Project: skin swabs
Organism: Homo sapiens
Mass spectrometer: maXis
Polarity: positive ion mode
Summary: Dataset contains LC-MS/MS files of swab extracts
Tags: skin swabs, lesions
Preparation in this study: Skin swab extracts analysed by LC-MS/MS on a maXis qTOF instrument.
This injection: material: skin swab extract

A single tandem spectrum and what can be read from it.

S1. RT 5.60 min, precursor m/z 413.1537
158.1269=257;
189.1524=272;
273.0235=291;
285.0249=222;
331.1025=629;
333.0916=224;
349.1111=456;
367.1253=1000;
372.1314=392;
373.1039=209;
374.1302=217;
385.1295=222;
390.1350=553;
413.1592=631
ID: Low-mass fragments fit 158.1269 C7H16N3O+.
